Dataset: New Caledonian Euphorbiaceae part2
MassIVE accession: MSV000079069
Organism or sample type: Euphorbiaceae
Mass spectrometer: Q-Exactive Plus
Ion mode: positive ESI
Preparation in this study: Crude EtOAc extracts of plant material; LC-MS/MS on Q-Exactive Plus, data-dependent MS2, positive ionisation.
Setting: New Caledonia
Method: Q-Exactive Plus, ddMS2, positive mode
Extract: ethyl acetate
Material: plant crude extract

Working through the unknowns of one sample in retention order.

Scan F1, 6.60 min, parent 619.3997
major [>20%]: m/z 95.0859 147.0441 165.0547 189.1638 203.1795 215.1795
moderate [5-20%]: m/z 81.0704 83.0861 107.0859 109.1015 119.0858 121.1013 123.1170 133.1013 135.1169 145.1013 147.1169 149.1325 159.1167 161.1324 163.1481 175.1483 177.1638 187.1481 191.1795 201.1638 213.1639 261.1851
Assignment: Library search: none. Formula: undetermined. By mass alone: 163.1481 C12H19+, 161.1324 C12H17+, 159.1167 C12H15+, 149.1325 C11H17+, 147.1169 C11H15+, 145.1013 C11H13+, 135.1169 C10H15+, 133.1013 C10H13+, 123.1170 C9H15+, 119.0858 C9H11+, 109.1015 C8H13+, 107.0859 C8H11+, 95.0859 C7H11+, 83.0861 C6H11+, 81.0704 C6H9+.

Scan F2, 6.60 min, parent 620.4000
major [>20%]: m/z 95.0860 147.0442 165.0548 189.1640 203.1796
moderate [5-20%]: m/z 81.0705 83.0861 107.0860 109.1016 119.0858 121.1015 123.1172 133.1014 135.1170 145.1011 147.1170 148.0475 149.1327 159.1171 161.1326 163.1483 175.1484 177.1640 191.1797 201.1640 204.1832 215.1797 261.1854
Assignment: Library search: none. Formula: undetermined. By mass alone: 163.1483 C12H19+, 161.1326 C12H17+, 159.1171 C12H15+, 149.1327 C11H17+, 147.1170 C11H15+, 145.1011 C11H13+, 135.1170 C10H15+, 133.1014 C10H13+, 123.1172 C9H15+, 119.0858 C9H11+, 109.1016 C8H13+, 107.0860 C8H11+, 95.0860 C7H11+, 83.0861 C6H11+, 81.0705 C6H9+.

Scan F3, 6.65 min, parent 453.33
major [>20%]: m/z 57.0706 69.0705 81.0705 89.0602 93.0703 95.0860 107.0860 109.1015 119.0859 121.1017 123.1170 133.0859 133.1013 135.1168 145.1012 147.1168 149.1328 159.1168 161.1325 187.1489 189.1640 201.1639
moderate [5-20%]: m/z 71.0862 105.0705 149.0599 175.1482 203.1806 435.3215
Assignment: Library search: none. Formula: undetermined. By mass alone: 161.1325 C12H17+, 159.1168 C12H15+, 149.1328 C11H17+, 147.1168 C11H15+, 145.1012 C11H13+, 135.1168 C10H15+, 133.1013 C10H13+, 133.0859 C6H13O3+, 123.1170 C9H15+, 119.0859 C9H11+, 109.1015 C8H13+, 107.0860 C8H11+, 105.0705 C8H9+, 95.0860 C7H11+, 93.0703 C7H9+, 89.0602 C4H9O2+, 81.0705 C6H9+.

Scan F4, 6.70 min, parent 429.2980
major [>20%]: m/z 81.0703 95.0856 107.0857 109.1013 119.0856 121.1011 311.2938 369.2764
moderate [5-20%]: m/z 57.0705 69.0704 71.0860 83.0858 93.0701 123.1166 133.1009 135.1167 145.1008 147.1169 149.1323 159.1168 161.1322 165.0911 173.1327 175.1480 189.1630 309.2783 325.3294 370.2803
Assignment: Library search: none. Formula: undetermined. By mass alone: 173.1327 C13H17+, 159.1168 C12H15+, 149.1323 C11H17+, 147.1169 C11H15+, 135.1167 C10H15+, 133.1009 C10H13+, 123.1166 C9H15+, 119.0856 C9H11+, 109.1013 C8H13+, 107.0857 C8H11+, 95.0856 C7H11+, 93.0701 C7H9+, 83.0858 C6H11+, 81.0703 C6H9+, 71.0860 C5H11+, 69.0704 C5H9+, 57.0705 C4H9+.

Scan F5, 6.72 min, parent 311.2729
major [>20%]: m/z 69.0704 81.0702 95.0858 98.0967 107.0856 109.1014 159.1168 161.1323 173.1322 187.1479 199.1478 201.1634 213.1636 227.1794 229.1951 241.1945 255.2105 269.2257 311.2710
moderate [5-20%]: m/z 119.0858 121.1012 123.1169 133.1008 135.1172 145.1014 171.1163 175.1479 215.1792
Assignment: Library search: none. Formula: undetermined. By mass alone: 173.1322 C13H17+, 161.1323 C12H17+, 159.1168 C12H15+, 145.1014 C11H13+, 135.1172 C10H15+, 123.1169 C9H15+, 119.0858 C9H11+, 109.1014 C8H13+, 107.0856 C8H11+, 98.0967 C6H12N+, 95.0858 C7H11+, 81.0702 C6H9+, 69.0704 C5H9+.

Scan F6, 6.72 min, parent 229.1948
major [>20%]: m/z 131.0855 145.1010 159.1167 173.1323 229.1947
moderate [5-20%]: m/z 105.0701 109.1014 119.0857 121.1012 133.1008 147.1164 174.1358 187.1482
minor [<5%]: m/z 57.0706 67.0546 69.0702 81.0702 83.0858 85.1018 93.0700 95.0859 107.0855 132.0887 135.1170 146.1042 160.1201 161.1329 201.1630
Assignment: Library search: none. Formula: undetermined. By mass alone: 173.1323 C13H17+, 159.1167 C12H15+, 145.1010 C11H13+, 131.0855 C10H11+, 119.0857 C9H11+, 109.1014 C8H13+, 105.0701 C8H9+.

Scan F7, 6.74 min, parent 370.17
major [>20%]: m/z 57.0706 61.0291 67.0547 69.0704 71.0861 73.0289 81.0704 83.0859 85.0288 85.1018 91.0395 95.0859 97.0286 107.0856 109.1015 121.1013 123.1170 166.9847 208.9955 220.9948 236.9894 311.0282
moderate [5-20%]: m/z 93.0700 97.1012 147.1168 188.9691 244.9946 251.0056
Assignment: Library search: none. Formula: undetermined. By mass alone: 147.1168 C11H15+, 123.1170 C9H15+, 109.1015 C8H13+, 107.0856 C8H11+, 97.1012 C7H13+, 97.0286 C5H5O2+, 95.0859 C7H11+, 93.0700 C7H9+, 91.0395 C3H7O3+, 85.1018 C6H13+, 85.0288 C4H5O2+, 83.0859 C6H11+, 81.0704 C6H9+, 73.0289 C3H5O2+, 71.0861 C5H11+, 69.0704 C5H9+, 67.0547 C5H7+.

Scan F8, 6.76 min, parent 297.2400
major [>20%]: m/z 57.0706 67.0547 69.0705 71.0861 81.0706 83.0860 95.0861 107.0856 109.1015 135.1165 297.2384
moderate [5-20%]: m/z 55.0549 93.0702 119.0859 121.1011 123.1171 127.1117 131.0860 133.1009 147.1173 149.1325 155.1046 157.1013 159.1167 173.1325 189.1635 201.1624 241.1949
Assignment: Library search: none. Formula: undetermined. By mass alone: 95.0861 C7H11+, 93.0702 C7H9+, 83.0860 C6H11+, 71.0861 C5H11+, 69.0705 C5H9+, 67.0547 C5H7+.

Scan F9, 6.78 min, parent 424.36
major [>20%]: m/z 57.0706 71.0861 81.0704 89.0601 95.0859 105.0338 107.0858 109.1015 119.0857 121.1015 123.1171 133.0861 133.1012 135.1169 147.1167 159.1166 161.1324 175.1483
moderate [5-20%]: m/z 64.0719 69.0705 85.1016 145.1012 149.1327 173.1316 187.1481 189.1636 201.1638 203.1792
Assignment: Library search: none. Formula: undetermined. By mass alone: 161.1324 C12H17+, 159.1166 C12H15+, 149.1327 C11H17+, 147.1167 C11H15+, 145.1012 C11H13+, 135.1169 C10H15+, 133.1012 C10H13+, 133.0861 C6H13O3+, 123.1171 C9H15+, 119.0857 C9H11+, 109.1015 C8H13+, 107.0858 C8H11+, 95.0859 C7H11+, 89.0601 C4H9O2+, 85.1016 C6H13+, 81.0704 C6H9+, 71.0861 C5H11+, 69.0705 C5H9+.

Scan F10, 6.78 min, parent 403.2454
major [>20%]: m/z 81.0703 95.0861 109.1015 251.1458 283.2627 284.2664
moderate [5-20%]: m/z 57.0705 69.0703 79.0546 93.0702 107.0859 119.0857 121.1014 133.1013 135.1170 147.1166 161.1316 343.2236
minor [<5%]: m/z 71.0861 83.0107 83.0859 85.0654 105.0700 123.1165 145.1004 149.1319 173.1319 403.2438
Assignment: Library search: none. Formula: undetermined. By mass alone: 147.1166 C11H15+, 135.1170 C10H15+, 133.1013 C10H13+, 119.0857 C9H11+, 109.1015 C8H13+, 107.0859 C8H11+, 95.0861 C7H11+, 93.0702 C7H9+, 81.0703 C6H9+, 79.0546 C6H7+, 69.0703 C5H9+, 57.0705 C4H9+.

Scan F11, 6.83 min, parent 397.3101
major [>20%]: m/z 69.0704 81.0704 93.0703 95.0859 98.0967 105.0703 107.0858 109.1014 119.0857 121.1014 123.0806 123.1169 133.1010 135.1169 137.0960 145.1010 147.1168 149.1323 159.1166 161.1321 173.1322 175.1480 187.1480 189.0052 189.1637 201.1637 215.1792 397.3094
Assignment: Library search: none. Formula: undetermined. By mass alone: 159.1166 C12H15+, 149.1323 C11H17+, 147.1168 C11H15+, 145.1010 C11H13+, 137.0960 C9H13O+, 135.1169 C10H15+, 133.1010 C10H13+, 123.1169 C9H15+, 123.0806 C8H11O+, 119.0857 C9H11+, 109.1014 C8H13+, 107.0858 C8H11+, 105.0703 C8H9+, 98.0967 C6H12N+, 95.0859 C7H11+, 93.0703 C7H9+, 81.0704 C6H9+, 69.0704 C5H9+.

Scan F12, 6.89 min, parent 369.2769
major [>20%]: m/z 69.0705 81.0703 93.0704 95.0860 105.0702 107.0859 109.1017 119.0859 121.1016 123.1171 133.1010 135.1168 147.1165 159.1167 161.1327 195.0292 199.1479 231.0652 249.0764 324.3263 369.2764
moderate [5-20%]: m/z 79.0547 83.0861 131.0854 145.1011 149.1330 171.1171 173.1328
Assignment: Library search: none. Formula: undetermined. By mass alone: 173.1328 C13H17+, 161.1327 C12H17+, 159.1167 C12H15+, 149.1330 C11H17+, 145.1011 C11H13+, 135.1168 C10H15+, 133.1010 C10H13+, 131.0854 C10H11+, 123.1171 C9H15+, 119.0859 C9H11+, 109.1017 C8H13+, 107.0859 C8H11+, 105.0702 C8H9+, 95.0860 C7H11+, 93.0704 C7H9+, 83.0861 C6H11+, 81.0703 C6H9+, 79.0547 C6H7+.

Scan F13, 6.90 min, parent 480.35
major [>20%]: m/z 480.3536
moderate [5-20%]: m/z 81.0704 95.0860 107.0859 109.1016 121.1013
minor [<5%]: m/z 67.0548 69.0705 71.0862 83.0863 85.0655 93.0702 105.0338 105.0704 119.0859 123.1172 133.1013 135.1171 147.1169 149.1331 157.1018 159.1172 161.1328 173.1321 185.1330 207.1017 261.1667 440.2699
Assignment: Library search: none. Formula: undetermined. By mass alone: 161.1328 C12H17+, 159.1172 C12H15+, 157.1018 C12H13+, 149.1331 C11H17+, 147.1169 C11H15+, 135.1171 C10H15+, 133.1013 C10H13+, 123.1172 C9H15+, 119.0859 C9H11+, 109.1016 C8H13+, 107.0859 C8H11+, 105.0704 C8H9+, 95.0860 C7H11+, 93.0702 C7H9+, 81.0704 C6H9+, 69.0705 C5H9+, 67.0548 C5H7+.

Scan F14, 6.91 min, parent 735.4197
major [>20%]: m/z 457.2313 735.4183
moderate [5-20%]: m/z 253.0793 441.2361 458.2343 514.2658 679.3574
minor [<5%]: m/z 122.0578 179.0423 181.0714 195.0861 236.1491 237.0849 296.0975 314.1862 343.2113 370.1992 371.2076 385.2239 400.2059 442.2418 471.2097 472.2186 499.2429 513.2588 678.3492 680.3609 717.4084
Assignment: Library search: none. Formula: undetermined.

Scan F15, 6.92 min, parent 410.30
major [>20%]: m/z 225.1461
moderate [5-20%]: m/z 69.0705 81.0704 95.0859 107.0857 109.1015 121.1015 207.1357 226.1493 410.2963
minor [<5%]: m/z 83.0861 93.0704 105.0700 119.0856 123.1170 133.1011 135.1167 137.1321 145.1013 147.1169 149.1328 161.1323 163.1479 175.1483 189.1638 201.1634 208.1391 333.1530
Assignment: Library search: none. Formula: undetermined. By mass alone: 109.1015 C8H13+, 107.0857 C8H11+, 95.0859 C7H11+, 81.0704 C6H9+, 69.0705 C5H9+.

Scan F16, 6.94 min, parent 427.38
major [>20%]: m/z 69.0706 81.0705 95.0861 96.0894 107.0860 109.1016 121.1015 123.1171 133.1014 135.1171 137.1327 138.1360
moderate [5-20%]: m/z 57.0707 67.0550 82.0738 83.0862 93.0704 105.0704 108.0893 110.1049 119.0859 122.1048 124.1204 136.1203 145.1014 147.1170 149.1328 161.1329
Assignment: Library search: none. Formula: undetermined. By mass alone: 161.1329 C12H17+, 149.1328 C11H17+, 147.1170 C11H15+, 145.1014 C11H13+, 137.1327 C10H17+, 135.1171 C10H15+, 133.1014 C10H13+, 123.1171 C9H15+, 119.0859 C9H11+, 109.1016 C8H13+, 107.0860 C8H11+, 105.0704 C8H9+, 95.0861 C7H11+, 93.0704 C7H9+, 83.0862 C6H11+, 81.0705 C6H9+.

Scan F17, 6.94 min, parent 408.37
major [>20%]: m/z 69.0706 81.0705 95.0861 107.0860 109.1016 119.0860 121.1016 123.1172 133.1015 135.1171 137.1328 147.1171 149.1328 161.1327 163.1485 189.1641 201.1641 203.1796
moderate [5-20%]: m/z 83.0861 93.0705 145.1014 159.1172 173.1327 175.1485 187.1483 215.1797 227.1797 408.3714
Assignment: Tentative composition C30H47+. What was isolated is the M+1 isotope of that ion.

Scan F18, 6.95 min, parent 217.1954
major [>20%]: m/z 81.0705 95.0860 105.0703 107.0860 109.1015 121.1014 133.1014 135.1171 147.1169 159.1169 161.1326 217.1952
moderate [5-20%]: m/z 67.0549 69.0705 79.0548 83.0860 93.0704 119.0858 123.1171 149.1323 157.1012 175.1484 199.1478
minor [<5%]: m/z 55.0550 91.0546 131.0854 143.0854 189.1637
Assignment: Possibly a dimer of the ion at 109.1015. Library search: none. Formula: undetermined. By mass alone: 161.1326 C12H17+, 159.1169 C12H15+, 149.1323 C11H17+, 147.1169 C11H15+, 135.1171 C10H15+, 133.1014 C10H13+, 131.0854 C10H11+, 123.1171 C9H15+, 119.0858 C9H11+, 109.1015 C8H13+, 107.0860 C8H11+, 105.0703 C8H9+, 95.0860 C7H11+, 93.0704 C7H9+, 91.0546 C7H7+, 83.0860 C6H11+, 81.0705 C6H9+, 79.0548 C6H7+.

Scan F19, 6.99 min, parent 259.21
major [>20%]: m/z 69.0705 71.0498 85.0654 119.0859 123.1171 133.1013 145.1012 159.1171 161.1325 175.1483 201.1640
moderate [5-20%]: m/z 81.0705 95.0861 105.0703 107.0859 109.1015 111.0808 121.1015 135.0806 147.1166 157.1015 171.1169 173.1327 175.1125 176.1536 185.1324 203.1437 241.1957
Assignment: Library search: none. Formula: undetermined. By mass alone: 85.0654 C5H9O+.
